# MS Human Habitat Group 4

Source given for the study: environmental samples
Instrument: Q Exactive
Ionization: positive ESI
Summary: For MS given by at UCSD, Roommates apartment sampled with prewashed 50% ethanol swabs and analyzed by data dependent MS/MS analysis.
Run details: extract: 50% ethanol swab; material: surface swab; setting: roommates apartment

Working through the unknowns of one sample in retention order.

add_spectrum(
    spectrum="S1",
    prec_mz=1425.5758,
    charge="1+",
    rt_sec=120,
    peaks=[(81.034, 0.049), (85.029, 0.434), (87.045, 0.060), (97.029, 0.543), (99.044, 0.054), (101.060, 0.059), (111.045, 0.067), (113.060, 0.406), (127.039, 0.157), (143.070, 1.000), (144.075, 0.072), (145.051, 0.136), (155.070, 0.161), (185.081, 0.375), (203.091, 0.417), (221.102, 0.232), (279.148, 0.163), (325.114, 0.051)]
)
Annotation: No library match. No confident formula. By mass alone: 127.039 C6H7O3+, 113.060 C6H9O2+, 101.060 C5H9O2+, 99.044 C5H7O2+, 97.029 C5H5O2+, 85.029 C4H5O2+.

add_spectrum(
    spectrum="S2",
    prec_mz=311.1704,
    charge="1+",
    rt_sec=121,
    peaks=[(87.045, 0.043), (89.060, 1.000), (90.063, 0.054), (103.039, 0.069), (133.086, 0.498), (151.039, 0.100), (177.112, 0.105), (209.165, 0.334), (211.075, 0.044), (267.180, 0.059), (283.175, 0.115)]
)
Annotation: [M+H]+ of C13H26O8; best candidate, uncertain: O=COCCOCCOCCOCCOCCOCCO. A better scan would help confirm this.
Annotated peaks: 283.175: C12H27O7+ | 267.180: C12H27O6+ | 151.039: C8H7O3+ | 103.039: C4H7O3+ | 89.060: C4H9O2+ | 87.045: C4H7O2+
Structure candidates for C13H26O8 [M+H]+, most likely first: O=COCCOCCOCCOCCOCCOCCO: 0.61 | other: 0.39

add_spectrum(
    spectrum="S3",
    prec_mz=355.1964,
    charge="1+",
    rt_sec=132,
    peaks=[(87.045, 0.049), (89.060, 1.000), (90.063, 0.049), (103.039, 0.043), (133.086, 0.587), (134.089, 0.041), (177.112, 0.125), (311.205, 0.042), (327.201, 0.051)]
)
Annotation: Ion formula probably C15H31O9+. This ion alone may not settle the call.
Annotated peaks: 327.201: C14H31O8+ | 311.205: C14H31O7+ | 103.039: C4H7O3+ | 89.060: C4H9O2+ | 87.045: C4H7O2+

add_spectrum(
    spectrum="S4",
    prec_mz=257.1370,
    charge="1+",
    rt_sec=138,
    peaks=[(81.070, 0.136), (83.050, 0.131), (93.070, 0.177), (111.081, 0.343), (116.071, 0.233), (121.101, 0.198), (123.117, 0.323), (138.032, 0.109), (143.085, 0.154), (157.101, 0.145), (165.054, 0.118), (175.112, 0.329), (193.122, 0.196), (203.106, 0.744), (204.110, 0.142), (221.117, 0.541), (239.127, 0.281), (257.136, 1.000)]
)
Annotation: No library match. No confident formula. Neutral losses: H2O to 239.127, 2 H2O to 221.117, 3 H2O to 203.106, C6H10O4 to 111.081. By mass alone: 157.101 C12H13+, 143.085 C11H11+, 123.117 C9H15+, 121.101 C9H13+, 111.081 C7H11O+, 93.070 C7H9+, 83.050 C5H7O+, 81.070 C6H9+.

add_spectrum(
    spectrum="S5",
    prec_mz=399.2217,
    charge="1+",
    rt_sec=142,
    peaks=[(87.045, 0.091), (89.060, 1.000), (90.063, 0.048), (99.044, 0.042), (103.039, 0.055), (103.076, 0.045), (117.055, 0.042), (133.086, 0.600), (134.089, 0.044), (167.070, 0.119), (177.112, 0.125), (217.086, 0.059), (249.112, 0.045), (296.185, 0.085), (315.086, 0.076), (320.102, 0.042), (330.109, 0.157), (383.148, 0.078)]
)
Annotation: C17H35O10+; most likely C17H34O10 as [M+H]+. No structure assigned.
Annotated peaks: 217.086: C13H13O3+ | 167.070: C9H11O3+ | 117.055: C5H9O3+ | 103.076: C5H11O2+ | 103.039: C4H7O3+ | 99.044: C5H7O2+ | 89.060: C4H9O2+ | 87.045: C4H7O2+
Structure candidates for C17H34O10 [M+H]+, most likely first: O=COCCOCCOCCOCCOCCOCCOCCOCCO (in silico): 0.18 | O=C(O)CCOCCOCCOCCOCCOCCOCCOCCO: 0.09 | other: 0.73

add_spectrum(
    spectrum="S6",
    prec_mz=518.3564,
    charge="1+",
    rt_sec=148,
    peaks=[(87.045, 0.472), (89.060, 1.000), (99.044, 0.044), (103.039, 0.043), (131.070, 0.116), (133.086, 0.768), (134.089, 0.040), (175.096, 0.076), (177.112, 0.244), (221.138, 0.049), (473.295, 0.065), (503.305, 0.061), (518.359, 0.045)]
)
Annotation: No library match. Tentative formulas, best first: C25H54NNaO6P+ 0.11. By mass alone: 131.070 C6H11O3+, 89.060 C4H9O2+, 87.045 C4H7O2+.

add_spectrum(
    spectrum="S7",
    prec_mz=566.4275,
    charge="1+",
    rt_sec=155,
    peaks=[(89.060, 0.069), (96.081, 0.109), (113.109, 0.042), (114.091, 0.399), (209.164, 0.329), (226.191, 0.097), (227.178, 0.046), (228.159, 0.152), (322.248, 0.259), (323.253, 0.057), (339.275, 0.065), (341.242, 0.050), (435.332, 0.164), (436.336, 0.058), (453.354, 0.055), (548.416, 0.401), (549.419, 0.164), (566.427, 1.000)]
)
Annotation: [M+H]+ of C30H55N5O5; best candidate, uncertain: O=C1CCCCCNC(=O)CCCCCNC(=O)CCCCCNC(=O)CCCCCNC(=O)CCCCCN1.
Annotated peaks: 566.427: C30H56N5O5+ precursor | 548.416: C30H54N5O4+ | 435.332: C24H43N4O3+ | 339.275: C18H35N4O2+ | 322.248: C18H32N3O2+ | 228.159: C12H22NO3+ | 226.191: C12H24N3O+ | 209.164: C12H21N2O+ | 114.091: C6H12NO+ | 96.081: C6H10N+
Structure candidates for C30H55N5O5 [M+H]+, most likely first: O=C1CCCCCNC(=O)CCCCCNC(=O)CCCCCNC(=O)CCCCCNC(=O)CCCCCN1: 0.56 | other: 0.44

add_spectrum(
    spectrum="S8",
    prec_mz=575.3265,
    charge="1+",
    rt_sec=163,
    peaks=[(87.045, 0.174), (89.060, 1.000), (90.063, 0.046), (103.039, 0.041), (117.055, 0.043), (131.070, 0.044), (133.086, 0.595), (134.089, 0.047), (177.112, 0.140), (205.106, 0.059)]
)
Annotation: Ion formula probably C25H51O14+. This ion alone may not settle the call.
Annotated peaks: 205.106: C9H17O5+ | 131.070: C6H11O3+ | 117.055: C5H9O3+ | 103.039: C4H7O3+ | 89.060: C4H9O2+ | 87.045: C4H7O2+

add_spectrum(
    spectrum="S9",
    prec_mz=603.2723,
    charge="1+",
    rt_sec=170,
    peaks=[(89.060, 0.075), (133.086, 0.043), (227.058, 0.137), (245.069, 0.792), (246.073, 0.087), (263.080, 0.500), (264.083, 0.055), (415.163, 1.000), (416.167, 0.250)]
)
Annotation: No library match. Tentative formulas, best first: C31H43N2O8S+ 0.09. By mass alone: 89.060 C4H9O2+.

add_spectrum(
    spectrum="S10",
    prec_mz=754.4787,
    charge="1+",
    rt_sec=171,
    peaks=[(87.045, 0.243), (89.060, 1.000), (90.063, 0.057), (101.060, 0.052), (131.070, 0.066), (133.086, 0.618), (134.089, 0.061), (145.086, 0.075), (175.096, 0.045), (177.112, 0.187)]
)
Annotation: [M+NH4]+ of C33H68O17; a weak lead is OCCCOCCOCCOCCOCCOCCOCCOCCOCCOCCOCCOCCOCCOCCOCCOCCO or something close to it.
Annotated peaks: 175.096: C8H15O4+ | 145.086: C7H13O3+ | 131.070: C6H11O3+ | 101.060: C5H9O2+ | 89.060: C4H9O2+ | 87.045: C4H7O2+
Structure candidates for C33H68O17 [M+NH4]+, most likely first: COCCOCCOCCOCCOCCOCCOCCOCCOCCOCCOCCOCCOCCOCCOCCOCCO: 0.30 | OCCCOCCOCCOCCOCCOCCOCCOCCOCCOCCOCCOCCOCCOCCOCCOCCO: 0.04 | other: 0.66

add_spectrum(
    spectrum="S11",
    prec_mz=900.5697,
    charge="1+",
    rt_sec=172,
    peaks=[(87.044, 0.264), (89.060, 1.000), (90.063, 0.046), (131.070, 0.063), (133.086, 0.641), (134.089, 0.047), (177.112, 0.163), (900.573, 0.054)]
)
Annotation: Ion formula probably C40H86NO20+.
Annotated peaks: 900.573: C40H86NO20+ precursor | 131.070: C6H11O3+ | 89.060: C4H9O2+ | 87.044: C4H7O2+

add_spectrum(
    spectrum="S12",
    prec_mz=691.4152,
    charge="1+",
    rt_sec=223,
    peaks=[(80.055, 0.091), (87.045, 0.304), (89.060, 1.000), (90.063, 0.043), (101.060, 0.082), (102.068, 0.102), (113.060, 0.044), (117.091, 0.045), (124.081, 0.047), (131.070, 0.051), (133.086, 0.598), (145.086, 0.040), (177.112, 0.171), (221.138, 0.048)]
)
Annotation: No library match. Tentative formulas, best first: C37H59N2O10+ 0.25. By mass alone: 131.070 C6H11O3+, 101.060 C5H9O2+, 89.060 C4H9O2+, 87.045 C4H7O2+.

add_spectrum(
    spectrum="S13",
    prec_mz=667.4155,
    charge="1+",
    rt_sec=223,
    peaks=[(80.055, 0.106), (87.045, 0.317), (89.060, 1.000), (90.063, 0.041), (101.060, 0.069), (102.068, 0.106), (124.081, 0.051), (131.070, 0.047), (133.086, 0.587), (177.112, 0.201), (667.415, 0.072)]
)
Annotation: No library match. Tentative formulas, best first: C35H59N2O10+ 0.13. By mass alone: 101.060 C5H9O2+, 89.060 C4H9O2+, 87.045 C4H7O2+.

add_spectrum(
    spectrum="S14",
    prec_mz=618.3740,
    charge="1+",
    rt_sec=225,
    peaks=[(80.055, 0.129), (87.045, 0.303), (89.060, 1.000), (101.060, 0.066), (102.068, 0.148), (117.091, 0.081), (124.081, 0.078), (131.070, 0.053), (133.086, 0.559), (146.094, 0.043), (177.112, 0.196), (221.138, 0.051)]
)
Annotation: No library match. Tentative formulas, best first: C33H52N3O8+ 0.22. By mass alone: 131.070 C6H11O3+, 117.091 C6H13O2+, 101.060 C5H9O2+, 89.060 C4H9O2+, 87.045 C4H7O2+.

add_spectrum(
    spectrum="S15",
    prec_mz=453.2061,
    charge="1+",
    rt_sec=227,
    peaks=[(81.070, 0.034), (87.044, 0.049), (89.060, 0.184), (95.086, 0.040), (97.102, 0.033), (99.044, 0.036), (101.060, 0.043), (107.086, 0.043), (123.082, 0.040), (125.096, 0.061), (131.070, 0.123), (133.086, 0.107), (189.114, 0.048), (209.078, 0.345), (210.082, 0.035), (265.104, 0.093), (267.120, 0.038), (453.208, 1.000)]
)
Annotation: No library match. No confident formula. By mass alone: 131.070 C6H11O3+, 125.096 C8H13O+, 107.086 C8H11+, 101.060 C5H9O2+, 99.044 C5H7O2+, 97.102 C7H13+, 95.086 C7H11+, 89.060 C4H9O2+, 87.044 C4H7O2+, 81.070 C6H9+.

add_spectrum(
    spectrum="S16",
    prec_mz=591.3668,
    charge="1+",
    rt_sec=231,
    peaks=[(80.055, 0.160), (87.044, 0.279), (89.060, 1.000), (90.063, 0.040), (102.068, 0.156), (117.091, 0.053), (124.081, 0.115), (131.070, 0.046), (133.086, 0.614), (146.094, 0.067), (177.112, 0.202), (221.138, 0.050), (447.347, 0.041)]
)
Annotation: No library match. No confident formula. By mass alone: 117.091 C6H13O2+, 89.060 C4H9O2+, 87.044 C4H7O2+.

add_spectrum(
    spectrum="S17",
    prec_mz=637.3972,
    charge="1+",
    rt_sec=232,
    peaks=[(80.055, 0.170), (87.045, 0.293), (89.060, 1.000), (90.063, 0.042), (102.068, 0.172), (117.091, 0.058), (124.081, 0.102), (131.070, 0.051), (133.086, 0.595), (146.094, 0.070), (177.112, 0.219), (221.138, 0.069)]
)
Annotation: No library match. No confident formula. By mass alone: 131.070 C6H11O3+, 117.091 C6H13O2+, 89.060 C4H9O2+, 87.045 C4H7O2+.

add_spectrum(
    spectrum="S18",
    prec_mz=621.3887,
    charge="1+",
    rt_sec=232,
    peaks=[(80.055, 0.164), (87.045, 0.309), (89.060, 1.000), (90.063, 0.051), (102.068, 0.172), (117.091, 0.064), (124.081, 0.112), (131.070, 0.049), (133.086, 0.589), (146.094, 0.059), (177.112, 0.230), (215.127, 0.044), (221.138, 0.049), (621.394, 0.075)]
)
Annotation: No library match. No confident formula. By mass alone: 117.091 C6H13O2+, 89.060 C4H9O2+, 87.045 C4H7O2+.

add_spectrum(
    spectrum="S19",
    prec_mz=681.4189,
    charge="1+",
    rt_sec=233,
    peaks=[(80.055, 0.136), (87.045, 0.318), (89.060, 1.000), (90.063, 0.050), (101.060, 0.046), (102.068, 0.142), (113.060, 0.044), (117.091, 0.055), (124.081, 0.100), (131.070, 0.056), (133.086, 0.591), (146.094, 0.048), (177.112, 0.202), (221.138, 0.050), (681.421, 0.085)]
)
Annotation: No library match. Tentative formulas, best first: C37H61O11+ 0.46. By mass alone: 131.070 C6H11O3+, 117.091 C6H13O2+, 89.060 C4H9O2+, 87.045 C4H7O2+.

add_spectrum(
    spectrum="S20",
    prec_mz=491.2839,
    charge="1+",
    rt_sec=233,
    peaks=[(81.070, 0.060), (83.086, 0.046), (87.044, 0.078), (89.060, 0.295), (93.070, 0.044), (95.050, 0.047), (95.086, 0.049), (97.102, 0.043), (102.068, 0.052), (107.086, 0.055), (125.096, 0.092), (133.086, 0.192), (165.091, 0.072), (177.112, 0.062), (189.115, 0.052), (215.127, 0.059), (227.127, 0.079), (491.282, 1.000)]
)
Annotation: C22H44NaO10+; most likely C22H44O10 as [M+Na]+. No structure assigned. This ion alone may not settle the call.
Annotated peaks: 491.282: C22H44NaO10+ precursor | 227.127: C12H19O4+ | 215.127: C11H19O4+ | 165.091: C10H13O2+ | 125.096: C8H13O+ | 107.086: C8H11+ | 97.102: C7H13+ | 95.086: C7H11+ | 95.050: C6H7O+ | 93.070: C7H9+ | 89.060: C4H9O2+ | 87.044: C4H7O2+ | 83.086: C6H11+ | 81.070: C6H9+

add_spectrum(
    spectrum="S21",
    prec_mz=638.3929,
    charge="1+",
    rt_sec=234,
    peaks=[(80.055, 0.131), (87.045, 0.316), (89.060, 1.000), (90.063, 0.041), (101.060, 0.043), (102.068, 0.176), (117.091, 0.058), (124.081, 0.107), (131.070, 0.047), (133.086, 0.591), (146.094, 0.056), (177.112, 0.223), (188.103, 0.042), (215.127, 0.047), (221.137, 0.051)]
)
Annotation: Ion formula probably C27H60NO15+.
Annotated peaks: 215.127: C11H19O4+ | 131.070: C6H11O3+ | 117.091: C6H13O2+ | 101.060: C5H9O2+ | 89.060: C4H9O2+ | 87.045: C4H7O2+
Structure candidates for C27H56O15 [M+NH4]+, most likely first: OCCOCCOCCOCCOCCOCCOCC(O)COCCOCCOCCOCCOCCOCCO (in silico): 0.11 | COC(O)COCCOCCOCCOCCOCCOCCOCCOCCOCCOCCOCCOCCO: 0.04 | other: 0.85

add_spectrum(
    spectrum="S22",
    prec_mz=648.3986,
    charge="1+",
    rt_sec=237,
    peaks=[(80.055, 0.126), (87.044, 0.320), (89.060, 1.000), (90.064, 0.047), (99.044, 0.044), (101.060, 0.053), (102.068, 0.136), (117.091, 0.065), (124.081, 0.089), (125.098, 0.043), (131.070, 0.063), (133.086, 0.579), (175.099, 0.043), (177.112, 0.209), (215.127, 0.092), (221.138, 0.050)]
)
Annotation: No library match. No confident formula. By mass alone: 117.091 C6H13O2+, 101.060 C5H9O2+, 89.060 C4H9O2+, 87.044 C4H7O2+.

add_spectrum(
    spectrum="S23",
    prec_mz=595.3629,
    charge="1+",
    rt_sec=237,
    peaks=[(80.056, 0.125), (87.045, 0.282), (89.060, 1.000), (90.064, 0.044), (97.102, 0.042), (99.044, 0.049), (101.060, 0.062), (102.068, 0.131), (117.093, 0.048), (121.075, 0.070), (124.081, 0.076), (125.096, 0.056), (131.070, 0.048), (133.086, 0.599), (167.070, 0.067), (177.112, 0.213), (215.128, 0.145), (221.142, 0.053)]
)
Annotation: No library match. No confident formula. By mass alone: 125.096 C8H13O+, 121.075 C7H9N2+, 101.060 C5H9O2+, 89.060 C4H9O2+, 87.045 C4H7O2+.

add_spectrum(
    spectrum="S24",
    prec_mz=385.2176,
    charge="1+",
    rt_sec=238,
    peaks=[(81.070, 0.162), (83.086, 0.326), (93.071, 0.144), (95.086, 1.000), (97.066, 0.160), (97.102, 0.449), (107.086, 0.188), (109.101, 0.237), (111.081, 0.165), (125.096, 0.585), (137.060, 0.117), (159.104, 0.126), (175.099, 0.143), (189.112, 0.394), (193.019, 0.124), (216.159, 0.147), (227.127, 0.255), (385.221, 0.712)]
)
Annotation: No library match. No confident formula. By mass alone: 125.096 C8H13O+, 111.081 C7H11O+, 109.101 C8H13+, 107.086 C8H11+, 97.102 C7H13+, 95.086 C7H11+, 83.086 C6H11+, 81.070 C6H9+.

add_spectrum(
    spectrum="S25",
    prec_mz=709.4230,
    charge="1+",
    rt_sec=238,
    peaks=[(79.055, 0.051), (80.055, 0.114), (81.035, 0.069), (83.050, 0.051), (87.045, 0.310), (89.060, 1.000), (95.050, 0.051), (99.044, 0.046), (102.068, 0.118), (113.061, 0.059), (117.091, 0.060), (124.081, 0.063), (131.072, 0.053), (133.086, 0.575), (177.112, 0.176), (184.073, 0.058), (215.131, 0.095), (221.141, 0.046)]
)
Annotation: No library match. No confident formula. By mass alone: 117.091 C6H13O2+, 95.050 C6H7O+, 89.060 C4H9O2+, 87.045 C4H7O2+, 83.050 C5H7O+, 79.055 C6H7+.
